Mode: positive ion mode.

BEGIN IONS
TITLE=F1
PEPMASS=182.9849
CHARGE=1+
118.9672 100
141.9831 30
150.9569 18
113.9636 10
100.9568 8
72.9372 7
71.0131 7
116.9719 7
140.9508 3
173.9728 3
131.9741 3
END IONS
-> Reads as inorganic or metal-containing ion. Elutes at 6.8 min.

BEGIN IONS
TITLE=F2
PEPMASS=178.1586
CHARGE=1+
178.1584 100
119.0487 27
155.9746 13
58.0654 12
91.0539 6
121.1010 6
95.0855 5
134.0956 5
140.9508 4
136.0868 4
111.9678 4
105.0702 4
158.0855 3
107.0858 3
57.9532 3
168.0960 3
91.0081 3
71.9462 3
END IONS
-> Ion formula C12H20N+; adduct and structure open. Elutes at 6.9 min.

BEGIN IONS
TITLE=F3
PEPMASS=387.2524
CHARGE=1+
387.2514 100 precursor
173.0959 16 C12H13O+
81.0701 7 C6H9+
121.0649 5 C8H9O+
107.0853 5 C8H11+
161.1326 5 C12H17+
93.0691 4 C7H9+
277.3174 4
86.0749 4
346.1091 4
63.0350 4
65.9231 3
END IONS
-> Tentative composition C24H35O4+. Elutes at 6.9 min.
Possible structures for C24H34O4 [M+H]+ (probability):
  CC(C)C1CC2C3C(=O)C=C4C5OC5CCC4(C)C3CCC2(C)C12OCCO2: 11%
  7alpha-Hydroxy-3-oxochola-1,4-dien-24-oic Acid, CC(CCC(=O)O)C1CCC2C3C(O)CC4=CC(=O)C=CC4(C)C3CCC12C: 9%
  CCOC(=O)C1(C)C(C)CC2C3CCC4=CC(=O)C=CC4(C)C3C(O)CC21C: 7%
  CC(C)OCC(=O)C1CCC2C3CCC4=CC(=O)C=CC4(C)C3C(O)CC12C: 6%
  12alpha-Hydroxy-3-oxochola-1,4-dien-24-oic Acid, CC(CCC(=O)O)C1CCC2C3CCC4=CC(=O)C=CC4(C)C3CC(O)C12C: 5%
  none of these: 62%

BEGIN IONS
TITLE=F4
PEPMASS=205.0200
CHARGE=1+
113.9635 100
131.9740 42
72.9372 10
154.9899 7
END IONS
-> Reads as inorganic or metal-containing ion. Elutes at 6.9 min.

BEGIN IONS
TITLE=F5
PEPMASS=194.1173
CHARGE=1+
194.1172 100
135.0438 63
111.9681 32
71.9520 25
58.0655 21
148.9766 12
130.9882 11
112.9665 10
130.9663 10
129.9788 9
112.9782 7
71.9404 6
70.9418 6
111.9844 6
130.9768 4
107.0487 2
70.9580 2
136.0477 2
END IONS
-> Likely formula C11H16NO2 ([M]+, ion C11H16NO2+). Elutes at 7.0 min.

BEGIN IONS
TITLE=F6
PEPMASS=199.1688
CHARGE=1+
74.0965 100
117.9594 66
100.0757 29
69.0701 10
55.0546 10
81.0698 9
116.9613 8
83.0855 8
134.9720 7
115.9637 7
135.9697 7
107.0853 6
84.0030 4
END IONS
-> Likely formula C12H22O2 ([M+H]+, ion C12H23O2+). Some main peaks are unassigned, so the spectrum may be mixed. Elutes at 7.0 min.

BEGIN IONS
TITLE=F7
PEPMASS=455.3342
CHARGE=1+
455.3329 100 precursor
115.0364 34 C3H8NaO3+
158.4500 5
73.2438 4
90.6750 4
76.3331 4
82.1312 4
79.8249 4
80.5225 4
60.1656 4
END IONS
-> Ion formula C24H48NaO6+; adduct and structure open. A better scan would help confirm this. Elutes at 7.0 min.

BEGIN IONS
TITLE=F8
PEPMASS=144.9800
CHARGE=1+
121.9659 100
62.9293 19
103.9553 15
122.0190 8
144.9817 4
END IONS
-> Reads as inorganic or metal-containing ion. Elutes at 7.0 min.

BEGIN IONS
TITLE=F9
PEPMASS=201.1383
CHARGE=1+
201.1381 100 precursor
159.1167 15 C12H15+
145.1017 5 C11H13+
117.9590 4
63.9151 3
END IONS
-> Likely formula C13H16N2 ([M+H]+, ion C13H17N2+). Elutes at 7.0 min.
Possible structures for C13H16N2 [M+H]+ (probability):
  C=NC=NC1=C(C)C=CCC=CC=CC1: 12%
  1,3-diethyl-5-methylcyclohexa-3,5-diene-1,2-dicarbonitrile, CCC1=CC(C)=CC(C#N)(CC)C1C#N: 3%
  CC1=C(NN)C=CC=CC=CC=CC=C1: 3%
  none of these: 82%

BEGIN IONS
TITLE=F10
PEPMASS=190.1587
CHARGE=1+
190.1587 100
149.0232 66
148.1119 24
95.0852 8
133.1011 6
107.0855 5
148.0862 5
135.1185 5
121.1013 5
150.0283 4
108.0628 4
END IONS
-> Ion formula C13H20N+; adduct and structure open. A better scan would help confirm this. Elutes at 7.1 min.

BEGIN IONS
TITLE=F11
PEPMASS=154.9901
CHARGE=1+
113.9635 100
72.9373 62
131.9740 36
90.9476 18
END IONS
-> Reads as inorganic or metal-containing ion. Elutes at 7.2 min.

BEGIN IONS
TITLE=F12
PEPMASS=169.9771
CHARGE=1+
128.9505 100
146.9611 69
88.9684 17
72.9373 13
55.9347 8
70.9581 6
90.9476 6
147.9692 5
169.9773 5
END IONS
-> Reads as inorganic or metal-containing ion. Elutes at 7.2 min.

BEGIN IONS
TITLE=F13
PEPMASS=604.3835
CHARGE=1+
177.1272 100 C12H17O+
263.1646 69 C16H23O3+
207.1013 66 C12H15O3+
87.0439 48 C4H7O2+
163.0757 10 C10H11O2+
121.0642 10 C8H9O+
510.2576 8
178.1314 7
288.0138 7
440.9611 7
197.1970 6
END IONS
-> [M+NH4]+ of C34H50O8, probably Cc1cc(CCC(=O)OCCOCCOCCOC(=O)CCc2cc(C)c(O)c(C(C)(C)C)c2)cc(C(C)(C)C)c1O. Class: Benzene and substituted derivatives. Elutes at 7.2 min.
Possible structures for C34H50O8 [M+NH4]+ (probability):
  Cc1cc(CCC(=O)OCCOCCOCCOC(=O)CCc2cc(C)c(O)c(C(C)(C)C)c2)cc(C(C)(C)C)c1O: 84%
  none of these: 16%

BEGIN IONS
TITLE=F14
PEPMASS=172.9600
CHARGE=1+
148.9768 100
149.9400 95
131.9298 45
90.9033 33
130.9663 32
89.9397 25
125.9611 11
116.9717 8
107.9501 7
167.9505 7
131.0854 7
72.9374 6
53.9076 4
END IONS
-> Reads as inorganic or metal-containing ion. Elutes at 7.3 min.

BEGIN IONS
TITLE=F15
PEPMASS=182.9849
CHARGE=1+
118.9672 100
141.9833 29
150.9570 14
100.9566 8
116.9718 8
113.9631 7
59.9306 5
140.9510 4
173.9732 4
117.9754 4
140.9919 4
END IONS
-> Reads as inorganic or metal-containing ion. Elutes at 7.4 min.

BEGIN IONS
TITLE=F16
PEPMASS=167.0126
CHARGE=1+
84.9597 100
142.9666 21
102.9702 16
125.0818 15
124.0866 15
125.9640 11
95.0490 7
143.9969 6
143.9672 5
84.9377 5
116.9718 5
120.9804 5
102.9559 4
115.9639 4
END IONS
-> Reads as inorganic or metal-containing ion. Elutes at 7.4 min.

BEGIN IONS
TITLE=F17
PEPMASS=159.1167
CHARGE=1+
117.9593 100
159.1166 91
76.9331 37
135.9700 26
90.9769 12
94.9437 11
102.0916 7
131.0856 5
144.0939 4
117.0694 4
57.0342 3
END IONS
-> Ion formula C12H15+; adduct and structure open. Possibly formed in the source. Some main peaks are unassigned, so the spectrum may be mixed. Elutes at 7.5 min.

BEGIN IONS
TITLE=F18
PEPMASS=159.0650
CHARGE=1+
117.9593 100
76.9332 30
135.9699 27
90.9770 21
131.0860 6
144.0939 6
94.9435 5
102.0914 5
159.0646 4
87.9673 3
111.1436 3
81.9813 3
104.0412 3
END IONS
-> Reads as inorganic or metal-containing ion. A better scan would help confirm this. Elutes at 7.5 min.

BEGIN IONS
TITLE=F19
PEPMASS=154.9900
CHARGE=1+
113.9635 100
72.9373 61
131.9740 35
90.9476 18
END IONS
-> Reads as inorganic or metal-containing ion. Elutes at 7.6 min.

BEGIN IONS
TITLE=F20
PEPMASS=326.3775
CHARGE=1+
326.3775 100 precursor
186.2215 10 C12H28N+
161.1380 2
54.0420 2
END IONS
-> Likely Didecyl-dimethylammonium, CCCCCCCCCC[N+](C)(C)CCCCCCCCCC or a close isomer (C22H48N, [M]+). Elutes at 7.6 min.
Possible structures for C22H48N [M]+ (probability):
  Didecyl-dimethylammonium, CCCCCCCCCC[N+](C)(C)CCCCCCCCCC: 71%
  dimethyl-bis(8-methylnonyl)azanium, CC(C)CCCCCCC[N+](C)(C)CCCCCCCC(C)C: 3%
  none of these: 26%

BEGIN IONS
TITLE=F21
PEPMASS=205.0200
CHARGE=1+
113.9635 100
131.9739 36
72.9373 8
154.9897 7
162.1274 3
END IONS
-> Reads as inorganic or metal-containing ion. Elutes at 7.6 min.

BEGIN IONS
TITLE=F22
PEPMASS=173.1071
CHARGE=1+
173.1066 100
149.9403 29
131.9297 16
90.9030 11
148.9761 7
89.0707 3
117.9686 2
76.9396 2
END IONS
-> Reads as inorganic or metal-containing ion. Elutes at 7.6 min.

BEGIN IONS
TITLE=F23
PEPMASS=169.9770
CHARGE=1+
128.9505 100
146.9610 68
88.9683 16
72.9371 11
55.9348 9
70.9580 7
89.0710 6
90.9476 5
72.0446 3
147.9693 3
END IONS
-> Reads as inorganic or metal-containing ion. Elutes at 7.7 min.

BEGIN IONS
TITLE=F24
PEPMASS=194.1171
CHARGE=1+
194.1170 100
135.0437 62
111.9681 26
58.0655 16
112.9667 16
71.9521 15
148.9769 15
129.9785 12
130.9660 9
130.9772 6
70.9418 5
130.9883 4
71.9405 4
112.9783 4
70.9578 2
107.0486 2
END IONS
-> Likely formula C11H16NO2 ([M]+, ion C11H16NO2+). Elutes at 7.7 min.

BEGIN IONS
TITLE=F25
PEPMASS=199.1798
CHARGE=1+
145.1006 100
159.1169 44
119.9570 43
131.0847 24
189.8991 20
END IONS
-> Ion formula C11H23N2O+; adduct and structure open. A better scan would help confirm this. Some main peaks are unassigned, so the spectrum may be mixed. Elutes at 7.7 min.

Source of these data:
Species: Rattus norvegicus
MS platform: Q Exactive
Study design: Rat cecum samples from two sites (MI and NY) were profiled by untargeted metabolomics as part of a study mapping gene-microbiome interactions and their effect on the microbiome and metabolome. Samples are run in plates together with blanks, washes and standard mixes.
Material: cecum
Method: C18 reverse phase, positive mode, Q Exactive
Extract: 50% MeOH
Setting: site MI
Study: CMI - SEED - Cecum Metabolomics
